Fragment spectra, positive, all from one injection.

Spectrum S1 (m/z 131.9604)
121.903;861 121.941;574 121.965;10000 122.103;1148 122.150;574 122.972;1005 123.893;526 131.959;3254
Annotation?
Likely inorganic or metal-containing ion. This scan alone may not settle the call. (p = 0.61). RT 814 s.

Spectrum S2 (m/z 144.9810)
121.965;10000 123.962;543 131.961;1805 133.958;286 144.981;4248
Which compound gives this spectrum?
Likely inorganic or metal-containing ion. (p = 0.80). RT 824 s.

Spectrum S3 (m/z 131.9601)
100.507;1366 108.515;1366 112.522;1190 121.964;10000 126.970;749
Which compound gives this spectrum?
Likely inorganic or metal-containing ion. This scan alone may not settle the call. (p = 0.63). RT 831 s.

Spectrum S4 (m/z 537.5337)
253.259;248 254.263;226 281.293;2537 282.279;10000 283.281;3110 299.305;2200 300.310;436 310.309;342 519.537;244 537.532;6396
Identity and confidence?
Tentatively N-[2-(hexadecanoylamino)ethyl]hexadecanamide, CCCCCCCCCCCCCCCC(=O)NCCNC(=O)CCCCCCCCCCCCCCC or a related isomer (C34H68N2O2, [M+H]+). Likely class: Fatty Acyls. (p = 0.68). RT 855 s.
Peaks: 537.532 precursor; 299.305 C18H39N2O+; 282.279 C18H36NO+; 281.293 C18H37N2+
Candidates for C34H68N2O2 [M+H]+, with the chance of each: N-[2-(hexadecanoylamino)ethyl]hexadecanamide, CCCCCCCCCCCCCCCC(=O)NCCNC(=O)CCCCCCCCCCCCCCC, p=0.68; not listed, p=0.32

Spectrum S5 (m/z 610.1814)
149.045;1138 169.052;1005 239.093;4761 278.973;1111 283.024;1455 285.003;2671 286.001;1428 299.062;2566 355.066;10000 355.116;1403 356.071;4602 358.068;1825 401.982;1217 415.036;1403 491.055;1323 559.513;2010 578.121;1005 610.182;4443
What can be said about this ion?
Likely siloxane background ion. This scan alone may not settle the call. (p = 0.93). RT 860 s.

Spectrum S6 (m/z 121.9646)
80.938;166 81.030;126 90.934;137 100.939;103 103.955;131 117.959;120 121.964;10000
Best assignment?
Likely inorganic or metal-containing ion. This scan alone may not settle the call. (p = 0.72). RT 868 s.

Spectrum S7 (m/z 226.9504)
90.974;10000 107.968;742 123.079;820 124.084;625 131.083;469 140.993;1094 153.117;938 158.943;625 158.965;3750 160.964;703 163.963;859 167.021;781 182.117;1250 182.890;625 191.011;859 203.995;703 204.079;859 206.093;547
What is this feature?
Likely inorganic or metal-containing ion. (p = 0.80). RT 870 s.

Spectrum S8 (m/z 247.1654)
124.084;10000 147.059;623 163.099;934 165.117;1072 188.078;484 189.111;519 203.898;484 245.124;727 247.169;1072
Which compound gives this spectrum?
Best ion formula, uncertain: C12H19N6+. This scan alone may not settle the call. Much of the strong signal is not assigned to this ion. RT 874 s.

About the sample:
Organism or sample type: Citrus sinensis
Acquired on: maXis 4G
Sample: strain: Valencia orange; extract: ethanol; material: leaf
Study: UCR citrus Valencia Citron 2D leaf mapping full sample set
